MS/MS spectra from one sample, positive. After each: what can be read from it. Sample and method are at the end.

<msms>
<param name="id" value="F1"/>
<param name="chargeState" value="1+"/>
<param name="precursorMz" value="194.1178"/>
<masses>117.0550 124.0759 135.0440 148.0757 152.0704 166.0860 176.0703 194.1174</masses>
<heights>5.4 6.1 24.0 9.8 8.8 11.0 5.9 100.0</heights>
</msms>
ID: By mass alone: 152.0704 C8H10NO2+, 124.0759 C7H10NO+. It comes off at 900 s.

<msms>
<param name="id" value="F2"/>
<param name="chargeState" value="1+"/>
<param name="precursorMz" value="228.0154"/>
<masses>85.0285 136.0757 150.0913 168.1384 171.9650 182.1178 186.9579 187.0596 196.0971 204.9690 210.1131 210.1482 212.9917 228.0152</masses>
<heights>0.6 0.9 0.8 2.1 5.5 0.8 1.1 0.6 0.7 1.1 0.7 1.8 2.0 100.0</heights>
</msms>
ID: By mass alone: 85.0285 C4H5O2+. It comes off at 41 s.

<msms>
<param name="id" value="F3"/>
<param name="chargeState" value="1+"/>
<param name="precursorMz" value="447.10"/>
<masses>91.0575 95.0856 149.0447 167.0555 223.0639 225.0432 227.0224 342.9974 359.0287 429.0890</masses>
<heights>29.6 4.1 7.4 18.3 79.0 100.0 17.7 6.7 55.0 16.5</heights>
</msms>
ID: Likely siloxane background ion. It comes off at 643 s.

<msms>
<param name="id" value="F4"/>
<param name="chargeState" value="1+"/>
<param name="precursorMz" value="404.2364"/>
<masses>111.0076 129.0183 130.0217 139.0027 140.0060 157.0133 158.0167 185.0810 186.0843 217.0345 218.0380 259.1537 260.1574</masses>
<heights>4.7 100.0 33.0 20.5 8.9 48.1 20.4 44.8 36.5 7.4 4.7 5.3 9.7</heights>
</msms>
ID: Tentative composition C20H35O8+. What was isolated is the M+1 isotope of that ion. It comes off at 648 s.

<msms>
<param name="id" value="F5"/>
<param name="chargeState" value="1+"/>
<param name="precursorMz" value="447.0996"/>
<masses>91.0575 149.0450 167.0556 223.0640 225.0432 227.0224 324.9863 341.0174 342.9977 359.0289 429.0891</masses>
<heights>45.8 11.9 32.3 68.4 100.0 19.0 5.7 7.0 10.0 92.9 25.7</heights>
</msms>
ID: Likely siloxane background ion. It comes off at 615 s.

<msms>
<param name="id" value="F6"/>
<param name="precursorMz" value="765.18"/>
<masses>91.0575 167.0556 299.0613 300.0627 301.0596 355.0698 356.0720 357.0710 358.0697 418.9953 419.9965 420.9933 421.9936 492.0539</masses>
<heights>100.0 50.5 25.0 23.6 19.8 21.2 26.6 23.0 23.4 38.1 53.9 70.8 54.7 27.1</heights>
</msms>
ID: No confident match or formula. It comes off at 721 s.

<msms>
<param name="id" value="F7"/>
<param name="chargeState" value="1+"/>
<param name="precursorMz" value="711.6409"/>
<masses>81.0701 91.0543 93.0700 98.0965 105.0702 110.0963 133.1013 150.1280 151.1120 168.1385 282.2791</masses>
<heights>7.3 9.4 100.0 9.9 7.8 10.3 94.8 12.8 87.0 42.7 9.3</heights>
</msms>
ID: By mass alone: 168.1385 C10H18NO+, 151.1120 C10H15O+, 150.1280 C10H16N+, 133.1013 C10H13+, 110.0963 C7H12N+, 105.0702 C8H9+, 98.0965 C6H12N+, 93.0700 C7H9+, 91.0543 C7H7+, 81.0701 C6H9+. It comes off at 769 s.

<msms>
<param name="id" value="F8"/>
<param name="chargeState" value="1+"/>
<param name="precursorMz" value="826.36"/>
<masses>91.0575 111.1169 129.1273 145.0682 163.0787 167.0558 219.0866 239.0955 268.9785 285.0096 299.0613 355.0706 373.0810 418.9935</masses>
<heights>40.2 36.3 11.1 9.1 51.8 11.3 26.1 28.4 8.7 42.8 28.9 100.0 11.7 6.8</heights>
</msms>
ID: Likely siloxane background ion. It comes off at 757 s.

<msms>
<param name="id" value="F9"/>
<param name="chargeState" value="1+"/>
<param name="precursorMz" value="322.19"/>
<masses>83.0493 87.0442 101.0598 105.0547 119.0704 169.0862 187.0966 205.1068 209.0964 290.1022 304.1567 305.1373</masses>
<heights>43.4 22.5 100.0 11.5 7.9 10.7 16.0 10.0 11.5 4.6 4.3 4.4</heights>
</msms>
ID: By mass alone: 119.0704 C5H11O3+, 105.0547 C4H9O3+, 101.0598 C5H9O2+, 87.0442 C4H7O2+, 83.0493 C5H7O+. It comes off at 395 s.

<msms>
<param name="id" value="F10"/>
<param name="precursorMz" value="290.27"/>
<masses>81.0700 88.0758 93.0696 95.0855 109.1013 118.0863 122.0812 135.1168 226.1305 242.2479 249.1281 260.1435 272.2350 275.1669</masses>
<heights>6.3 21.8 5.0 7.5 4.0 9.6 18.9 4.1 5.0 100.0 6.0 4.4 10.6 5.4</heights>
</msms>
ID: By mass alone: 122.0812 C4H12NO3+, 118.0863 C5H12NO2+, 88.0758 C4H10NO+, 81.0700 C6H9+. It comes off at 530 s.

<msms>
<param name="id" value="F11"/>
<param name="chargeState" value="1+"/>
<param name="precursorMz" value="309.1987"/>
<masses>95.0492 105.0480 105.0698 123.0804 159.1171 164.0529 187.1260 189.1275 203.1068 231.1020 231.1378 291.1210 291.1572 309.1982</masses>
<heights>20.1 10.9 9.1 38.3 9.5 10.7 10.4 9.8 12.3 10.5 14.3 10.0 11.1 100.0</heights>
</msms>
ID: By mass alone: 159.1171 C12H15+, 123.0804 C8H11O+, 105.0698 C8H9+, 95.0492 C6H7O+. It comes off at 434 s.

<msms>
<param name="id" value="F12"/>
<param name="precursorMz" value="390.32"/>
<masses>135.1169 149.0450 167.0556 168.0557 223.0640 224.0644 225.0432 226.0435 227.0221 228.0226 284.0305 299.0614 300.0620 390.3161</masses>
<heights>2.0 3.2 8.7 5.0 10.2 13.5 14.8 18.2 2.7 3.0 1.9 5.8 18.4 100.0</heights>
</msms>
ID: By mass alone: 168.0557 C10H6N3+, 149.0450 C5H9O5+, 135.1169 C10H15+. It comes off at 629 s.

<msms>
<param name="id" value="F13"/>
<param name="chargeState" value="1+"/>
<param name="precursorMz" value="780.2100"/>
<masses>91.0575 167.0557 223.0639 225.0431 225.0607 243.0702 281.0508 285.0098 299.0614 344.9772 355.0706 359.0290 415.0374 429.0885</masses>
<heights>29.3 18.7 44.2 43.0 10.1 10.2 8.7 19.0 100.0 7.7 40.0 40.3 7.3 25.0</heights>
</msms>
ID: Likely siloxane background ion. It comes off at 729 s.

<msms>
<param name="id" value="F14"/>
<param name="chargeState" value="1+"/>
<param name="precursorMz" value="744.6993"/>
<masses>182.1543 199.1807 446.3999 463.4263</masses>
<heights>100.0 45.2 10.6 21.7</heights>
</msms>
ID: Not annotated. It comes off at 723 s.

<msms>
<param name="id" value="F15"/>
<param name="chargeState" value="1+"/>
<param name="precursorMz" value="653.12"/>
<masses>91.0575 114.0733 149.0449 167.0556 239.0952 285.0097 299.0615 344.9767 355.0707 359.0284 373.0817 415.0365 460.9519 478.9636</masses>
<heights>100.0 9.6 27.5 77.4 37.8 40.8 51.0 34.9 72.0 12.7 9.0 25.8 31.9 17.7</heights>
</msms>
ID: Likely siloxane background ion. It comes off at 759 s.

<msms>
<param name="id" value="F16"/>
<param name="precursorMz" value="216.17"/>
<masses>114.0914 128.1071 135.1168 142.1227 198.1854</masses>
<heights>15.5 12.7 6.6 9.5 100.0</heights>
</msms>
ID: By mass alone: 142.1227 C8H16NO+, 128.1071 C7H14NO+, 114.0914 C6H12NO+. It comes off at 387 s.

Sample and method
Source given for the study: environmental samples
MS platform: Q Exactive
Preparation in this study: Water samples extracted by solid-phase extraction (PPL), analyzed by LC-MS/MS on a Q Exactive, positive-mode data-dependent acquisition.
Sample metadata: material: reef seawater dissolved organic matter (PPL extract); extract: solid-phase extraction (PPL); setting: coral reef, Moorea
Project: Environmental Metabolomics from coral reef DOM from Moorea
